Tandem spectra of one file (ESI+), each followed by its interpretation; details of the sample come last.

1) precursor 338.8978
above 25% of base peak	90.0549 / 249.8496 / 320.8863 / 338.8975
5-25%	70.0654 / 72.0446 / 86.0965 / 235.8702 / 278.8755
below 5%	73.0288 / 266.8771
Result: Best ion formula, uncertain: C8H9Br2N2O3+. Estimated probability 0.63. Retention 149 s.
Chance of each structure for C8H8Br2N2O3 [M+H]+: 0.22 3-[(4,5-dibromo-1H-pyrrole-2-carbonyl)amino]propanoic acid, O=C(O)CCNC(=O)c1cc(Br)c(Br)[nH]1; 0.07 O=C(O)CCNC(=O)c1[nH]cc(Br)c1Br (in silico); 0.71 something else
Peak formulas, by exact mass: 338.8975: precursor; 320.8863: C8H7Br2N2O2+ loss of H2O; 278.8755: C6H5Br2N2O+ loss of C2H4O2; 249.8496: C5H2Br2NO+ loss of C3H7NO2; 235.8702: C5H4Br2N+ loss of C3H5NO3; 90.0549: C3H8NO2+; 72.0446: C3H6NO+; 70.0654: C4H8N+

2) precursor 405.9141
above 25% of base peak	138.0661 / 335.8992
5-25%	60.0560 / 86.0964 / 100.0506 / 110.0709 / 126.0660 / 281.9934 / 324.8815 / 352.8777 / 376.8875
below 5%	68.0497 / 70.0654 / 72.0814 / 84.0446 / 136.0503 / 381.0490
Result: Small ions: 138.0661 C6H8N3O+, 126.0660 C5H8N3O+, 110.0709 C5H8N3+, 100.0506 C3H6N3O+, 86.0964 C5H12N+. Retention 150 s.

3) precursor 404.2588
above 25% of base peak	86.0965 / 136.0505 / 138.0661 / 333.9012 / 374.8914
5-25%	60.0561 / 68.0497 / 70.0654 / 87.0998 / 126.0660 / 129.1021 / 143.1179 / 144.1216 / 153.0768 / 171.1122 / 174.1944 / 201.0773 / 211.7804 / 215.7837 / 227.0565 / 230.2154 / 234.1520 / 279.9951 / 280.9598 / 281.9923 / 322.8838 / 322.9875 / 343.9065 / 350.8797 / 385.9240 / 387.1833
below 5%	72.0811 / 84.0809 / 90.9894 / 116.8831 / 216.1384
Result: Small ions: 153.0768 C6H9N4O+, 143.1179 C7H15N2O+, 138.0661 C6H8N3O+, 129.1021 C6H13N2O+, 126.0660 C5H8N3O+, 86.0965 C5H12N+, 70.0654 C4H8N+, 68.0497 C4H6N+. Retention 151 s.

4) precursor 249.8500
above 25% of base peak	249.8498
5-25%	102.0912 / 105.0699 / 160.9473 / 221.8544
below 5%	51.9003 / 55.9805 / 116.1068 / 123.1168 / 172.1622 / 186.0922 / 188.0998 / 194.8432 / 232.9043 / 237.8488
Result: Precursor loses CO to 221.8544. Retention 152 s.

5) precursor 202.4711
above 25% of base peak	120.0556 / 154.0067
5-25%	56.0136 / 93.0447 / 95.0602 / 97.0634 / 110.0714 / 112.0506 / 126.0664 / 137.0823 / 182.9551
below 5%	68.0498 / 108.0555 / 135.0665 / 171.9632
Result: Not annotated. Retention 154 s.

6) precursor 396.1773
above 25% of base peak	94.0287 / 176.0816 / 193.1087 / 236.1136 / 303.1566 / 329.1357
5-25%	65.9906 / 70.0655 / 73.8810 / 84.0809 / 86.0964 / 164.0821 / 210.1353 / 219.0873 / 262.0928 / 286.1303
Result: Small ions: 94.0287 C5H4NO+, 86.0964 C5H12N+, 84.0809 C5H10N+, 70.0655 C4H8N+. Retention 156 s.

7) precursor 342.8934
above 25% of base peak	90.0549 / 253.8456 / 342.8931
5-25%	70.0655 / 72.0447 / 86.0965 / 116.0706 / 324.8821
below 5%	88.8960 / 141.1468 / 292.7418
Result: Precursor loses H2O to 324.8821. Small ions: 116.0706 C5H10NO2+, 90.0549 C3H8NO2+, 86.0965 C5H12N+, 72.0447 C3H6NO+, 70.0655 C4H8N+. Retention 157 s.

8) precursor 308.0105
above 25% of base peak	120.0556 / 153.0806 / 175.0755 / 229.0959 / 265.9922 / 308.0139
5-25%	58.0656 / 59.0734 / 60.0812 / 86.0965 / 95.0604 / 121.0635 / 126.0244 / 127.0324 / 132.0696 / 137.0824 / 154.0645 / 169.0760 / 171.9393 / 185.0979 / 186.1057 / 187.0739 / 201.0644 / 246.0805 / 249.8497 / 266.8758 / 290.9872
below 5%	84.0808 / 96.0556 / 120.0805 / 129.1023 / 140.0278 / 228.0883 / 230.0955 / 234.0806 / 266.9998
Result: Small ions: 96.0556 C4H6N3+, 95.0604 C5H7N2+, 86.0965 C5H12N+, 84.0808 C5H10N+, 60.0812 C3H10N+, 58.0656 C3H8N+. Retention 159 s.

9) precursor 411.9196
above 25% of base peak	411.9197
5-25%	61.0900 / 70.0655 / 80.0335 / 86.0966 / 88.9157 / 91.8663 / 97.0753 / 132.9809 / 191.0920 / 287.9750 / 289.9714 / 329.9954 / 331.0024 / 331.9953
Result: Small ions: 86.0966 C5H12N+, 70.0655 C4H8N+. Retention 161 s.

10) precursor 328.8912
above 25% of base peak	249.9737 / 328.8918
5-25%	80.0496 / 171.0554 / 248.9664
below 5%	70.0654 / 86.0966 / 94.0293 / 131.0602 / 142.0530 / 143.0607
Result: Small ions: 86.0966 C5H12N+, 80.0496 C5H6N+, 70.0654 C4H8N+. Retention 162 s.

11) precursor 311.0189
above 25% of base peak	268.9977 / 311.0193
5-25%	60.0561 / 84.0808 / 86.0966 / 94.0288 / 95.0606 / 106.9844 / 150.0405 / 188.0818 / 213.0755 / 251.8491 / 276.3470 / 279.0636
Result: Small ions: 95.0606 C5H7N2+, 94.0288 C5H4NO+, 86.0966 C5H12N+, 84.0808 C5H10N+. Retention 164 s.

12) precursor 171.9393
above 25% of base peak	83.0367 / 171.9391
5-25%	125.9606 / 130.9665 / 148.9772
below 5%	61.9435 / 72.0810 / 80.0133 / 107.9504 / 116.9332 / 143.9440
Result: Likely inorganic or metal-containing ion. Estimated probability 0.65. Retention 170 s.

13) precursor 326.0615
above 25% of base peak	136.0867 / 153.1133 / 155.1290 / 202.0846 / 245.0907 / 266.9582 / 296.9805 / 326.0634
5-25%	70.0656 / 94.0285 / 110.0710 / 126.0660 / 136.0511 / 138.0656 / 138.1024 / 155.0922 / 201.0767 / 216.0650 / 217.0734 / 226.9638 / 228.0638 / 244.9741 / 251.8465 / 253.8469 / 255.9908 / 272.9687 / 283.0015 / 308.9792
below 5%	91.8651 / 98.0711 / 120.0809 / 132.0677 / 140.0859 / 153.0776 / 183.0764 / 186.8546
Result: Small ions: 136.0867 C7H10N3+, 126.0660 C5H8N3O+, 110.0710 C5H8N3+, 94.0285 C5H4NO+, 70.0656 C4H8N+. Retention 173 s.

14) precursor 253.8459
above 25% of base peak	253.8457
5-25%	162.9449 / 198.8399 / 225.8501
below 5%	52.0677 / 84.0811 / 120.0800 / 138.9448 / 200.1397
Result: Likely inorganic or metal-containing ion. Estimated probability 0.80. Retention 175 s.

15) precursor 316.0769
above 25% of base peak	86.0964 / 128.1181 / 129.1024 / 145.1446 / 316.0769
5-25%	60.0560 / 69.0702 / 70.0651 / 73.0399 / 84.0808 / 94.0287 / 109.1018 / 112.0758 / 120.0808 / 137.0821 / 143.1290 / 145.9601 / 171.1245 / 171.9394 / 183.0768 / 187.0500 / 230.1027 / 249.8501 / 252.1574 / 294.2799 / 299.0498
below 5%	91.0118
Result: Precursor loses NH3 to 299.0498. Small ions: 137.0821 C6H9N4+, 120.0808 C8H10N+, 112.0758 C6H10NO+, 94.0287 C5H4NO+, 86.0964 C5H12N+, 84.0808 C5H10N+, 73.0399 C2H5N2O+, 70.0651 C4H8N+, 69.0702 C5H9+. Retention 177 s.

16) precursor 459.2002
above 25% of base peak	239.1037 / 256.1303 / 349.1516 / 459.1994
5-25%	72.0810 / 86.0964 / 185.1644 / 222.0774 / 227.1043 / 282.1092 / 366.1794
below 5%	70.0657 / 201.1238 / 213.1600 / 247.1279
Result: Ion C22H23N10O2+, likely [M+H]+ of C22H22N10O2; structure open. Class: Benzimidazoles. Estimated probability 0.71. Retention 179 s.
Chance of each structure for C22H22N10O2 [M+H]+: 0.39 Nc1nc2c3c(c4nc(N)[nH]c4c2[nH]1)C(CNC(=O)c1ccc[nH]1)C3CNC(=O)c1ccc[nH]1; 0.15 Nc1nc2c(=CCNC(=O)c3ccc[nH]3)c(=CCNC(=O)c3ccc[nH]3)c3nc(N)[nH]c3c2[nH]1; 0.46 something else
Peak formulas, by exact mass: 459.1994: precursor; 366.1794: C17H20N9O+ loss of C5H3NO; 349.1516: C17H17N8O+ loss of C5H6N2O; 282.1092: C13H12N7O+ loss of C9H11N3O; 256.1303: C12H14N7+; 239.1037: C12H11N6+; 227.1043: C11H11N6+; 222.0774: C12H8N5+; 86.0964: C5H12N+; 72.0810: C4H10N+; 70.0657: C4H8N+

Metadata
Source given for the study: environmental samples
MS platform: Q Exactive
Run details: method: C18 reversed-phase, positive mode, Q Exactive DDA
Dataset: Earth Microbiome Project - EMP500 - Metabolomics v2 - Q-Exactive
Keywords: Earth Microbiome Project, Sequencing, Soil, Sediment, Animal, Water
